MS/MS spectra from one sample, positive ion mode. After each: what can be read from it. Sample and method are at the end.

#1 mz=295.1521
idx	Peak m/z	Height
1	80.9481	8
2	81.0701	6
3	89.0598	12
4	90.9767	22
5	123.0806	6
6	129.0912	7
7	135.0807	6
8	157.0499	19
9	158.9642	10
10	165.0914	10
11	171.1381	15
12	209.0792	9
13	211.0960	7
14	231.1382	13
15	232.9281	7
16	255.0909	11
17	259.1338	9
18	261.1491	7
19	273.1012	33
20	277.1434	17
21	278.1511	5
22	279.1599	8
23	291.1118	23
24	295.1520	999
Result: Ion formula C14H24NaO5+; adduct and structure open. Another ion of the same compound would help confirm this. RT = 215 s

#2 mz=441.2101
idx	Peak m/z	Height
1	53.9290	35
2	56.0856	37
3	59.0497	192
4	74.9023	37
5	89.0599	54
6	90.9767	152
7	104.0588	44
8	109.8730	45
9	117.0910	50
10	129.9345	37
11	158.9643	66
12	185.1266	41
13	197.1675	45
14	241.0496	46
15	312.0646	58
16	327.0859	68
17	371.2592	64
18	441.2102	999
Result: Small ions: 117.0910 C6H13O2+, 89.0599 C4H9O2+, 59.0497 C3H7O+. RT = 215 s

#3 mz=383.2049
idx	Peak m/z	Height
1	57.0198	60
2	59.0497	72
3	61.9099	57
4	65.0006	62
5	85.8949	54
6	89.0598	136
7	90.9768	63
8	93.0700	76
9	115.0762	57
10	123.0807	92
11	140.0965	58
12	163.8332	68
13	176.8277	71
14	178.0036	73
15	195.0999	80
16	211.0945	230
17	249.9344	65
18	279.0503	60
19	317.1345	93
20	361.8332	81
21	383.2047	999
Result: Small ions: 123.0807 C8H11O+, 93.0700 C7H9+, 89.0598 C4H9O2+. RT = 217 s

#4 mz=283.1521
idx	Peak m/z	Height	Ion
1	69.0702	27	C5H9+
2	81.0702	41	C6H9+
3	89.1093	23
4	93.0699	19	C7H9+ (loss of C6H15NaO5)
5	105.0338	54	C7H5O+ (loss of C6H19NaO4)
6	105.0702	22	C8H9+ (loss of C5H15NaO5)
7	113.0596	26	C6H9O2+ (loss of C7H15NaO3)
8	121.1014	32	C9H13+ (loss of C4H11NaO5)
9	121.9267	22
10	125.0964	26	C8H13O+ (loss of C5H11NaO4)
11	135.0807	83	C9H11O+ (loss of C4H13NaO4)
12	147.0804	31	C10H11O+ (loss of C3H13NaO4)
13	147.1173	24	C11H15+ (loss of C2H9NaO5)
14	149.0964	28	C10H13O+ (loss of C3H11NaO4)
15	151.1123	29	C10H15O+ (loss of C3H9NaO4)
16	153.0914	77	C9H13O2+ (loss of C4H11NaO3)
17	159.1172	34	C12H15+ (loss of CH9NaO5)
18	163.0759	154	C10H11O2+ (loss of C3H13NaO3)
19	181.0861	104	C10H13O3+ (loss of C3H11NaO2)
20	182.0067	23
21	199.0967	60	C10H15O4+ (loss of C3H9NaO)
22	201.1272	27
23	219.1377	32
24	231.1379	29
25	239.1175	26
26	247.1338	53
27	247.1694	23
28	249.1490	48
29	260.8823	24
30	265.1445	46
31	265.1803	43
32	267.1595	93
33	283.1520	999	C13H24NaO5+ precursor
Result: Tentative composition C13H24NaO5+. Another ion of the same compound would help confirm this. (p = 0.70). RT = 216 s

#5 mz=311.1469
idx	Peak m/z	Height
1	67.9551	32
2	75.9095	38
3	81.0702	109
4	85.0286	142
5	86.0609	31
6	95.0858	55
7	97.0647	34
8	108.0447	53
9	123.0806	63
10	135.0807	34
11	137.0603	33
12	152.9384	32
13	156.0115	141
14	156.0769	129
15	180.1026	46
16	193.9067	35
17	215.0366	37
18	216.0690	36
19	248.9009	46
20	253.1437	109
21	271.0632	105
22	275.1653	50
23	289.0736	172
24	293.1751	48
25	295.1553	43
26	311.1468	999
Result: Tentative composition C14H24NaO6+. Another ion of the same compound would help confirm this. RT = 215 s

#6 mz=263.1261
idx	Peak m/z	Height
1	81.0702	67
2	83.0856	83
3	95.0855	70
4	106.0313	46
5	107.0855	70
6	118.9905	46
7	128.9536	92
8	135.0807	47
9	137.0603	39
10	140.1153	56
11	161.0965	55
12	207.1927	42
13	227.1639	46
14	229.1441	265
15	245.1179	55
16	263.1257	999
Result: Small ions: 137.0603 C8H9O2+, 135.0807 C9H11O+, 107.0855 C8H11+, 95.0855 C7H11+, 83.0856 C6H11+, 81.0702 C6H9+. RT = 216 s

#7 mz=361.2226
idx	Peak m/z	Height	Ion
1	69.0339	32
2	69.0703	54	C5H9+
3	90.9767	44
4	91.0543	35
5	93.0700	73	C7H9+
6	95.0857	285	C7H11+
7	99.0442	47	C5H7O2+
8	101.0599	78	C5H9O2+
9	105.0337	92	C7H5O+
10	109.1014	132	C8H13+
11	111.0442	84	C6H7O2+
12	111.0806	64	C7H11O+
13	119.0858	246	C9H11+
14	129.0549	68	C6H9O3+
15	137.0964	659	C9H13O+
16	138.0996	77
17	147.0656	31
18	155.1070	999	C9H15O2+
19	156.1104	89
20	163.0756	191	C10H11O2+ (loss of C8H22O5)
21	164.0790	72
22	173.1176	292	C9H17O3+ (loss of C9H16O4)
23	215.1282	322	C11H19O4+ (loss of C7H14O3)
Result: Tentative composition C18H33O7+. (p = 0.70). RT = 217 s

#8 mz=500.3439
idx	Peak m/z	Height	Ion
1	52.9457	41
2	59.0497	120	C3H7O+
3	64.0882	42
4	67.9417	50
5	87.0443	268	C4H7O2+
6	88.0451	45
7	89.0599	999	C4H9O2+
8	103.0753	62	C5H11O2+
9	133.0861	449	C6H13O3+
10	149.0816	53	C6H13O4+
11	151.1586	53
12	158.1108	53
13	308.0288	64
14	351.7946	58
15	461.7856	54
Result: Ion C23H50NO10+, likely [M+NH4]+ of C23H46O10; structure open. This scan alone may not settle the call. (p = 0.79). RT = 217 s.
Candidates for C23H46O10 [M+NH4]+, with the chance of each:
0.10 CC(O)COC(C)COC(C)COC(C)COC(C)COC(C)COC(C)COCC(=O)O (in silico)
0.03 CC(CO)OCC(C)OCC(C)OCC(C)OCC(C)OCC(C)OCC(C)OCC(=O)O (in silico)
0.87 not listed

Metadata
Source: Mus musculus
MS platform: Q Exactive
Preparation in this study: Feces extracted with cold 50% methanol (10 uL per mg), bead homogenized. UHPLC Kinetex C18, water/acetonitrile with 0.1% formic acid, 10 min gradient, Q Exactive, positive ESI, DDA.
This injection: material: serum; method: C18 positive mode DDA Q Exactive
Study: Maternal Infant Mouse Antibiotics
Tags: antibiotics, milk
